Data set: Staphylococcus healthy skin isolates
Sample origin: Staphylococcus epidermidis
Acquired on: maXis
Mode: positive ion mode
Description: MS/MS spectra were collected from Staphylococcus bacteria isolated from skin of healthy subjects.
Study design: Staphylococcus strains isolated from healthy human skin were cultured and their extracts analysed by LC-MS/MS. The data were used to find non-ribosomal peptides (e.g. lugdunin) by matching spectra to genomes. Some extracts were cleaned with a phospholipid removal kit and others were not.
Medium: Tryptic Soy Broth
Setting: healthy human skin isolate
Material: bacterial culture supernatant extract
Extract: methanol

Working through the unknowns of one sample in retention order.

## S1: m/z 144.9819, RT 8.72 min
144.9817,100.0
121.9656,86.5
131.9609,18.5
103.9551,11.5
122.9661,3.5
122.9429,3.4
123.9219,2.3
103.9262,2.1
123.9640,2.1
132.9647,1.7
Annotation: Reads as inorganic or metal-containing ion.

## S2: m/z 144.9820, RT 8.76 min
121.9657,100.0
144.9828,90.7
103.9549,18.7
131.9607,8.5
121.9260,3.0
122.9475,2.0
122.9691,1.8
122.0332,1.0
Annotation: Tentative composition C5H2N2NaS+. This scan alone may not settle the call. Much of the strong signal is not assigned to this ion.

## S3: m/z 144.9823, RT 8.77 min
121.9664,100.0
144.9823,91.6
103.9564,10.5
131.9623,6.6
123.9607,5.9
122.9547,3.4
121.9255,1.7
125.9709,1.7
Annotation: Tentative composition C5H2N2NaS+. This scan alone may not settle the call. Much of the strong signal is not assigned to this ion.

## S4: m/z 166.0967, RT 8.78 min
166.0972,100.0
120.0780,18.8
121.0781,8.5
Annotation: Tentative composition C8H12N3O+. This scan alone may not settle the call.

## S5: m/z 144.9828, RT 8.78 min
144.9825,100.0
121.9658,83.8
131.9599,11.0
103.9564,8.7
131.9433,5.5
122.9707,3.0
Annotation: Tentative composition C5H2N2NaS+. This scan alone may not settle the call.

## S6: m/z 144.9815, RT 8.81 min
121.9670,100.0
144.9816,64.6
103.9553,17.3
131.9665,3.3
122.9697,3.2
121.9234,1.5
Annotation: Reads as inorganic or metal-containing ion.

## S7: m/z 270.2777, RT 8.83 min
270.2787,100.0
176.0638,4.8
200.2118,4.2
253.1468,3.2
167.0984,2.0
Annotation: Tentative composition C17H36NO+. This scan alone may not settle the call.

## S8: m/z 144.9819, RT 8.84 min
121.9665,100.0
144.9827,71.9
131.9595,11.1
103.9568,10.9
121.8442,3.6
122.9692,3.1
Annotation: Reads as inorganic or metal-containing ion.

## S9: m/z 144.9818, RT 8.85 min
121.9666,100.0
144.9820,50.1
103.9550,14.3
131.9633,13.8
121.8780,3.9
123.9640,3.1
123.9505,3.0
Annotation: Reads as inorganic or metal-containing ion.

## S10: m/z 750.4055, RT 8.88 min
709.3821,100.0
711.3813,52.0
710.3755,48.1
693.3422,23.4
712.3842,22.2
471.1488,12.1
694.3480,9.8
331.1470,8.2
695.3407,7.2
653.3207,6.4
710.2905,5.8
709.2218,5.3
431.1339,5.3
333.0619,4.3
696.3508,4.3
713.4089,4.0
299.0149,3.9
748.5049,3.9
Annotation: Formula candidates: C39H60NO13+ 0.20.

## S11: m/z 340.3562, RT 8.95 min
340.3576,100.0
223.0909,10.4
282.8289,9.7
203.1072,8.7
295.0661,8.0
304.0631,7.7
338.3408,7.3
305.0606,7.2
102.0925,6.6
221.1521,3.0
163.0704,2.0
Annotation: Ion formula C22H46NO+; adduct and structure open. This scan alone may not settle the call.

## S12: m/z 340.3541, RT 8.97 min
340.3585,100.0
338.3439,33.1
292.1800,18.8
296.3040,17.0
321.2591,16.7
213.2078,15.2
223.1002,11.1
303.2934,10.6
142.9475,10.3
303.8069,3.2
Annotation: Ion formula C22H46NO+; adduct and structure open. This scan alone may not settle the call.

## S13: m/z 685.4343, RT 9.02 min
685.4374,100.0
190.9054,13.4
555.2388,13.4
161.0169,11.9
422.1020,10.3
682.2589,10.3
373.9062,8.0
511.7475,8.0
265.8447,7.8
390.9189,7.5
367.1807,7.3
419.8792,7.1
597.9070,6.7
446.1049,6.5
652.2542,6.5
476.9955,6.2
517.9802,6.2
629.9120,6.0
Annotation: Ion formula C42H63NaO4P+; adduct and structure open. Another ion of the same compound would help confirm this.

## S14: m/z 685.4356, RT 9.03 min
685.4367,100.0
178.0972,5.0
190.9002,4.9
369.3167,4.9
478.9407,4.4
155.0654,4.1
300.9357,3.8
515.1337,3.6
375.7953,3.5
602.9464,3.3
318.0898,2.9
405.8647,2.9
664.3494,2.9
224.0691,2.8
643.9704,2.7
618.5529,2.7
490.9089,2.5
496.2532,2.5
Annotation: Ion formula C42H63NaO4P+; adduct and structure open. Another ion of the same compound would help confirm this.

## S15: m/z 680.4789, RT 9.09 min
663.4528,100.0 C42H64O4P+ (loss of NH3)
439.2002,70.0 C26H32O4P+
495.2643,58.5 C30H40O4P+
664.4643,46.8
551.3279,42.9 C34H48O4P+
607.3885,41.1 C38H56O4P+ (loss of C4H11N)
496.2744,28.9
327.0780,28.7
383.1311,24.3
608.3931,23.1
665.4634,14.0
251.0480,12.9
607.3210,11.7
552.3038,11.5
552.3382,9.8
496.2249,9.0
663.3495,8.8
608.3167,8.6
Annotation: Likely Tris(2,4-di-tert-butylphenyl)phosphate, CC(C)(C)c1ccc(OP(=O)(Oc2ccc(C(C)(C)C)cc2C(C)(C)C)Oc2ccc(C(C)(C)C)cc2C(C)(C)C)c(C(C)(C)C)c1 (C42H63O4P, [M+NH4]+). Class: Organic phosphoric acids and derivatives.
Candidates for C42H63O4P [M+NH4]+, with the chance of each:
Tris(2,4-di-tert-butylphenyl)phosphate, CC(C)(C)c1ccc(OP(=O)(Oc2ccc(C(C)(C)C)cc2C(C)(C)C)Oc2ccc(C(C)(C)C)cc2C(C)(C)C)c(C(C)(C)C)c1 (0.79)
other (0.21)

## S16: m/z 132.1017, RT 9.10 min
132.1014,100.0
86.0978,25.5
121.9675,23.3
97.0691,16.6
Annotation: Likely formula C6H13NO2 ([M+H]+, ion C6H14NO2+).

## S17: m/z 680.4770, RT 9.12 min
663.4507,100.0 C42H64O4P+ (loss of NH3)
439.2000,81.8 C26H32O4P+
495.2636,75.0 C30H40O4P+
664.4586,40.9
327.0738,40.4 C18H16O4P+
383.1415,39.2 C22H24O4P+
551.3318,33.9 C34H48O4P+
607.3779,30.6
664.4233,23.8
552.2955,20.5
552.3338,20.2
496.2792,17.8
608.3959,17.0
663.3538,13.5
607.4211,13.0 C39H60O3P+ (loss of C3H7NO)
440.1973,12.5 C25H31NO4P+
209.0816,12.3
665.4034,11.1
Annotation: Tentatively Tris(2,4-di-tert-butylphenyl)phosphate, CC(C)(C)c1ccc(OP(=O)(Oc2ccc(C(C)(C)C)cc2C(C)(C)C)Oc2ccc(C(C)(C)C)cc2C(C)(C)C)c(C(C)(C)C)c1 (C42H63O4P, [M+NH4]+).
Candidates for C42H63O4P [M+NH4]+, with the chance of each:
Tris(2,4-di-tert-butylphenyl)phosphate, CC(C)(C)c1ccc(OP(=O)(Oc2ccc(C(C)(C)C)cc2C(C)(C)C)Oc2ccc(C(C)(C)C)cc2C(C)(C)C)c(C(C)(C)C)c1 (0.61)
other (0.39)

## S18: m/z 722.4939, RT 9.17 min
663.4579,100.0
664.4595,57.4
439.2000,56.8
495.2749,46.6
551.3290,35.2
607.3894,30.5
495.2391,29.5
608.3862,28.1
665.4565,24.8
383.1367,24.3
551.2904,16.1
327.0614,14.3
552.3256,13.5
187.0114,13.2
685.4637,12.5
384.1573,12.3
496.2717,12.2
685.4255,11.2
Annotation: Formula candidates: C37H73NO10P+ 0.20.

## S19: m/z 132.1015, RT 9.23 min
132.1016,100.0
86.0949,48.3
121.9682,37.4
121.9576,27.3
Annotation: Likely formula C6H13NO2 ([M+H]+, ion C6H14NO2+).

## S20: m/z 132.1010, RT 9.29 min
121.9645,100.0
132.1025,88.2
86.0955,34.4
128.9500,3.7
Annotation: Likely formula C6H13NO2 ([M+H]+, ion C6H14NO2+).

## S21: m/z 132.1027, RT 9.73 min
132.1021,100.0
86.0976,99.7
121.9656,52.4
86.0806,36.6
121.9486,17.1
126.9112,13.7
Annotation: Tentative composition C6H14NO2+.

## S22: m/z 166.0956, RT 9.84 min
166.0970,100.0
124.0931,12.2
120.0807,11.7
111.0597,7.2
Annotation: Tentative composition C8H12N3O+. This scan alone may not settle the call.

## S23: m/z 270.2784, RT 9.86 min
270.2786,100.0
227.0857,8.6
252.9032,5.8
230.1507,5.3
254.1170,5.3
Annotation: Tentative composition C17H36NO+. This scan alone may not settle the call.

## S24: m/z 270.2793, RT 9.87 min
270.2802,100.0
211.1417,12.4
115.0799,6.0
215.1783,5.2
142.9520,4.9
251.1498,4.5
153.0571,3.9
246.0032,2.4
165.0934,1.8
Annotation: Tentative composition C17H36NO+. This scan alone may not settle the call.

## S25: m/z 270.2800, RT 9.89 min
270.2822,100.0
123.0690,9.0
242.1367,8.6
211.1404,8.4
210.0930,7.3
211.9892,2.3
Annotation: Tentative composition C17H36NO+. This scan alone may not settle the call.

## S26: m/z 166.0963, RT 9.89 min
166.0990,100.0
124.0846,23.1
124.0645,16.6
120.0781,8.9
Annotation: Ion formula C8H12N3O+; adduct and structure open. This scan alone may not settle the call.

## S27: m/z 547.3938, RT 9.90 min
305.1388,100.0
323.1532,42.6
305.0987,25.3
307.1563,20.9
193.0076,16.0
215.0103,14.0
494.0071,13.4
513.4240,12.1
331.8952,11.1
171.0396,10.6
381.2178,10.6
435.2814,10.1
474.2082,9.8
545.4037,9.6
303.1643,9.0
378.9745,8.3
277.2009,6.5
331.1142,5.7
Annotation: Likely formula C33H54O6 ([M+H]+, ion C33H55O6+). Much of the strong signal is not assigned to this ion.
